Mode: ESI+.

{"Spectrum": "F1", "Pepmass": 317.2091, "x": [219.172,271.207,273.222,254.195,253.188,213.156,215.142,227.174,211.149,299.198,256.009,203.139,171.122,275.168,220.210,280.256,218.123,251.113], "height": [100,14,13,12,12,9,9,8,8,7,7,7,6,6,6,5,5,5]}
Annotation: Ion formula probably C20H29O3+. This scan alone may not settle the call. Retention 5.7 min.

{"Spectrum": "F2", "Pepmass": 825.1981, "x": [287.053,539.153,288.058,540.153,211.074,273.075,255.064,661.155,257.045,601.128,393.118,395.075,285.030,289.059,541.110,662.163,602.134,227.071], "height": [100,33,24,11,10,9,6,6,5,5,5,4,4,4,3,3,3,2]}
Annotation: [M+H]+ of C43H36O17; a weak lead is CC(=O)OC1C(COC(=O)C=Cc2ccc(O)cc2)OC(Oc2c(-c3ccc(O)cc3)oc3cc(O)cc(O)c3c2=O)C(OC(=O)C=Cc2ccc(O)cc2)C1OC(C)=O or something close to it. Likely class: Flavonoids. Estimated probability 0.51. Retention 5.7 min.
Peak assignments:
- m/z 211.074 C14H11O2+
- m/z 255.064 C15H11O4+
- m/z 257.045 C14H9O5+
- m/z 273.075 C15H13O5+
- m/z 287.053 C15H11O6+
- m/z 393.118 C19H21O9+
- m/z 395.075 C21H15O8+
- m/z 539.153 C28H27O11+
- m/z 661.155 C34H29O14+ (loss of C9H8O3)
Ranked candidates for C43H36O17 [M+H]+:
- CC(=O)OC1C(COC(=O)C=Cc2ccc(O)cc2)OC(Oc2c(-c3ccc(O)cc3)oc3cc(O)cc(O)c3c2=O)C(OC(=O)C=Cc2ccc(O)cc2)C1OC(C)=O (0.27)
- CC(=O)OCC1OC(Oc2c(-c3ccc(O)cc3)oc3cc(O)cc(O)c3c2=O)C(OC(=O)C=Cc2ccc(O)cc2)C(OC(C)=O)C1OC(=O)C=Cc1ccc(O)cc1 (0.15)
- CC(=O)OC1C(Oc2c(-c3ccc(O)cc3)oc3cc(O)cc(O)c3c2=O)OC(COC(=O)C=Cc2ccc(O)cc2)C(OC(=O)C=Cc2ccc(O)cc2)C1OC(C)=O (0.10)
- not listed (0.48)

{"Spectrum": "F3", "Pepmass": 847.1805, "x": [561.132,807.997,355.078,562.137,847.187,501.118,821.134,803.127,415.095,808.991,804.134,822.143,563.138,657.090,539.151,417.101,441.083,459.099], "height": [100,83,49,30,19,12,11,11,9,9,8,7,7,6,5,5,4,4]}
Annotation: [M+Na]+ of C43H36O17; a weak lead is CC(=O)OC1C(COC(=O)C=Cc2ccc(O)cc2)OC(Oc2c(-c3ccc(O)cc3)oc3cc(O)cc(O)c3c2=O)C(OC(=O)C=Cc2ccc(O)cc2)C1OC(C)=O or something close to it. Likely class: Flavonoids. Estimated probability 0.52. Retention 5.7 min.
Peak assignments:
- m/z 355.078 C17H16NaO7+
- m/z 501.118 C28H21O9+
- m/z 657.090 C33H21O15+ (loss of C10H15NaO2)
- m/z 847.187 C43H36NaO17+ precursor
Ranked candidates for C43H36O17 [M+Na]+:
- CC(=O)OC1C(COC(=O)C=Cc2ccc(O)cc2)OC(Oc2c(-c3ccc(O)cc3)oc3cc(O)cc(O)c3c2=O)C(OC(=O)C=Cc2ccc(O)cc2)C1OC(C)=O (0.37)
- CC(=O)OC1C(Oc2c(-c3ccc(O)cc3)oc3cc(O)cc(O)c3c2=O)OC(COC(=O)C=Cc2ccc(O)cc2)C(OC(=O)C=Cc2ccc(O)cc2)C1OC(C)=O (0.14)
- CC(=O)OCC1OC(Oc2c(-c3ccc(O)cc3)oc3cc(O)cc(O)c3c2=O)C(OC(=O)C=Cc2ccc(O)cc2)C(OC(C)=O)C1OC(=O)C=Cc1ccc(O)cc1 (0.13)
- not listed (0.36)

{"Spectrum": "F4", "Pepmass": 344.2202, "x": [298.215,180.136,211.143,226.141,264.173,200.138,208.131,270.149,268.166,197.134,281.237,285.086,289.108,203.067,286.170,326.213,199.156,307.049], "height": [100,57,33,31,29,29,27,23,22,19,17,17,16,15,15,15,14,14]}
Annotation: Ion formula probably C21H30NO3+. This scan alone may not settle the call. Some main peaks are unassigned, so the spectrum may be mixed. Retention 5.7 min.

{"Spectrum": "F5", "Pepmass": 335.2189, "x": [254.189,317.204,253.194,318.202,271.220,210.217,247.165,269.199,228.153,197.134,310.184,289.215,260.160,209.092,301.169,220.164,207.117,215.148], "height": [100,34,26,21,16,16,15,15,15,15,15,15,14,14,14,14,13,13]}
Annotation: Ion formula probably C18H32NaO4+. Retention 5.7 min.

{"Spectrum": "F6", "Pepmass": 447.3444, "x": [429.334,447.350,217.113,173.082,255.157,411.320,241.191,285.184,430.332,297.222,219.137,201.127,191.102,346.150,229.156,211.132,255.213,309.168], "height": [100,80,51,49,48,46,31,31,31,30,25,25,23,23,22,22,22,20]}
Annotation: Precursor loses H2O to 429.334. No confident formula. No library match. Retention 5.8 min.

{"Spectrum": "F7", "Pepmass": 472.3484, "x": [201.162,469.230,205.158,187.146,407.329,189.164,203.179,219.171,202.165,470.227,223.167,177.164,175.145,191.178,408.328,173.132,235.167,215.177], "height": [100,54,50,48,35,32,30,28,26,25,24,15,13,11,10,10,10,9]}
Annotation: Ion formula probably C30H47O4+. The selected precursor is its M+1 isotope peak. Retention 5.8 min.

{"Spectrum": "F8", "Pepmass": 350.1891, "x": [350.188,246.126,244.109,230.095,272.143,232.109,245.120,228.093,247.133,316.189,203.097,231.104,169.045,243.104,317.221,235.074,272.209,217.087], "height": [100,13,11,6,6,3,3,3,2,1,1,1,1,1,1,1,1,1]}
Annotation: Ion formula probably C26H24N+. Retention 5.8 min.

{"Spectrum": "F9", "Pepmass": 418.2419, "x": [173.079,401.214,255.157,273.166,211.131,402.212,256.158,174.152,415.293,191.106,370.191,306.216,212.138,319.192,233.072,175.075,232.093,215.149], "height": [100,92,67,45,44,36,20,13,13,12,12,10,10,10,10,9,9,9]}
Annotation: Ion formula probably C20H36NO8+. This scan alone may not settle the call. Retention 5.9 min.

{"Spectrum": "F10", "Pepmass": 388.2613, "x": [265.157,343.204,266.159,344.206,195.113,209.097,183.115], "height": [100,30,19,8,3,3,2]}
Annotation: Ion formula probably C25H35NNaO+. This ion alone may not settle the call. Estimated probability 0.72. Retention 5.9 min.
Peak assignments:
- m/z 265.157 C17H22NaO+ (loss of C8H13N)
- m/z 343.204 C23H28NaO+ (loss of C2H7N)

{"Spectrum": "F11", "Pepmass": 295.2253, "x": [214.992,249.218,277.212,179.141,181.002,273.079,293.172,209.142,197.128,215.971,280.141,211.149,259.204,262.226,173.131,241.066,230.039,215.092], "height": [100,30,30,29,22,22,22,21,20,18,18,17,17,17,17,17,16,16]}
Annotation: Ion formula probably C18H31O3+. The call may need more than this one scan. Some main peaks are unassigned, so the spectrum may be mixed. Retention 5.9 min.

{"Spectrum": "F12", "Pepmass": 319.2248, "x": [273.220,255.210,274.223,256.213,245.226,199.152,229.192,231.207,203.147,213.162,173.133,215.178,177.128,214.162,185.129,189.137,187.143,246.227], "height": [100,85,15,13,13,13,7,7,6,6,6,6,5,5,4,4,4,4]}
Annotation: The ion is C20H31O3+. This scan alone may not settle the call. Estimated probability 0.93. Retention 5.9 min.
Peak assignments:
- m/z 173.133 C13H17+ (loss of C7H14O3)
- m/z 245.226 C18H29+ (loss of C2H2O3)
- m/z 255.210 C19H27+ (loss of CH2O2 + H2O)
- m/z 273.220 C19H29O+ (loss of CH2O2)

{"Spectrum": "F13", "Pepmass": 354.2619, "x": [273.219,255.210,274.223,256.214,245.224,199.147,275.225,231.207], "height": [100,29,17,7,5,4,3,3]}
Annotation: The ion is C20H36NO4+. This scan alone may not settle the call. Retention 6.0 min.

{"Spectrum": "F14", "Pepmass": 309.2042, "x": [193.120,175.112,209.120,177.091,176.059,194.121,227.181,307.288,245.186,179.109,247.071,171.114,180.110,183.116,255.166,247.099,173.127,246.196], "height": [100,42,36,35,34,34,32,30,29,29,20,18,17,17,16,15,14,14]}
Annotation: Ion formula probably C18H29O4+. This scan alone may not settle the call. Some main peaks are unassigned, so the spectrum may be mixed. Retention 6.0 min.

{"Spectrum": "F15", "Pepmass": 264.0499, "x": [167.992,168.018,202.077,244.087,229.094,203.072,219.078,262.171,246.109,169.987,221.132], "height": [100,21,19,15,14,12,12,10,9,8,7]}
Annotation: Ion formula probably C13H14NOS2+. This scan alone may not settle the call. Retention 6.0 min.

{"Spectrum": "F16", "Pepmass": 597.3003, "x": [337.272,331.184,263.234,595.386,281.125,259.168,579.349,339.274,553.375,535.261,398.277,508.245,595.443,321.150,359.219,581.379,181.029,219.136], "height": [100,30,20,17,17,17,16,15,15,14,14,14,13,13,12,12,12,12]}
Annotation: Ion formula probably C27H50O12P+. This scan alone may not settle the call. Retention 6.0 min.

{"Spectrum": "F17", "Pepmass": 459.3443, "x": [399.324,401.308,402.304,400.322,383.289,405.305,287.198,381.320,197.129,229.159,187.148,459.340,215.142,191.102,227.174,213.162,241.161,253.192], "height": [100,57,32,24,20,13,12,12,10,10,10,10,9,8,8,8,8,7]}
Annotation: Ion formula probably C29H47O4+. This scan alone may not settle the call. Retention 6.0 min.

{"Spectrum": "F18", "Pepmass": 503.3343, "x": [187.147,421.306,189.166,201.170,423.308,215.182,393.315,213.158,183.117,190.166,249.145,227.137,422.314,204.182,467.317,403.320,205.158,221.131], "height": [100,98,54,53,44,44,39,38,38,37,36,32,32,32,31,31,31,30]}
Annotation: Ion formula probably C30H47O6+. This scan alone may not settle the call. Some main peaks are unassigned, so the spectrum may be mixed. Retention 6.1 min.

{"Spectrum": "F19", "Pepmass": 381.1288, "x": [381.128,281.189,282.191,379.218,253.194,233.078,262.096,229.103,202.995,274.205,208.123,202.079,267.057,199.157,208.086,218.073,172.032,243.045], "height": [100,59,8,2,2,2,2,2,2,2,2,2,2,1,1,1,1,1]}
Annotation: Ion formula probably C20H22NaO6+. This scan alone may not settle the call. Retention 6.1 min.

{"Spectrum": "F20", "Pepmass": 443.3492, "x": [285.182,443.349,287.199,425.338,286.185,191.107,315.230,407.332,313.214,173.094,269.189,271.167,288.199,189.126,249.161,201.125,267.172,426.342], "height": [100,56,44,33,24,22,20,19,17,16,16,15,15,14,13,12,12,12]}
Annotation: The ion is C29H47O3+. This scan alone may not settle the call. Retention 6.1 min.

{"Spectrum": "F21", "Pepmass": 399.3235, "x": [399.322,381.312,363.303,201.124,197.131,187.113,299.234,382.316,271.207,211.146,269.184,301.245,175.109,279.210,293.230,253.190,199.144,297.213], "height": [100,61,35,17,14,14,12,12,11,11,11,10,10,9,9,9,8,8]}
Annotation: Precursor loses H2O to 381.312, 2 H2O to 363.303. No confident formula. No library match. Retention 6.1 min.

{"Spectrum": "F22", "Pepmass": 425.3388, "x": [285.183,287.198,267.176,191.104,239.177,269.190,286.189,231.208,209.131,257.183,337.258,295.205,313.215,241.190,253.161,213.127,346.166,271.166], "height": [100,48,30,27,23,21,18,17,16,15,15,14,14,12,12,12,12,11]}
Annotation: Ion formula probably C29H45O2+. This scan alone may not settle the call. Retention 6.1 min.

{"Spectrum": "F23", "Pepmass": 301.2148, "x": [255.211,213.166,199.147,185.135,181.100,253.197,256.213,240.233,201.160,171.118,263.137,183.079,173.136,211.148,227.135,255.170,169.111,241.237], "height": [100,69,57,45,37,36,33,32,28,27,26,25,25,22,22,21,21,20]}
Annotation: Ion formula probably C20H29O2+. Some main peaks are unassigned, so the spectrum may be mixed. Retention 6.1 min.

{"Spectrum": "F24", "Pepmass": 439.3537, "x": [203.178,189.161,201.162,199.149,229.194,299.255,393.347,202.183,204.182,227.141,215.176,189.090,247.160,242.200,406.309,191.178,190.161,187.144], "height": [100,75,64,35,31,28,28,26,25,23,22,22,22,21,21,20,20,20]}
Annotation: Ion formula probably C28H48NaO2+. Retention 6.1 min.

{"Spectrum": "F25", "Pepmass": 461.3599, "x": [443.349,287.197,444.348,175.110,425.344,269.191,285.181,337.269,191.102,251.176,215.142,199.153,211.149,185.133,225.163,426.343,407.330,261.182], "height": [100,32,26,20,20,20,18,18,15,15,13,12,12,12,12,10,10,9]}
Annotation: Ion formula probably C29H49O4+. This scan alone may not settle the call. Some main peaks are unassigned, so the spectrum may be mixed. Retention 6.2 min.

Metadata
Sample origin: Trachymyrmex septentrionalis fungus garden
Acquired on: maXis
Sample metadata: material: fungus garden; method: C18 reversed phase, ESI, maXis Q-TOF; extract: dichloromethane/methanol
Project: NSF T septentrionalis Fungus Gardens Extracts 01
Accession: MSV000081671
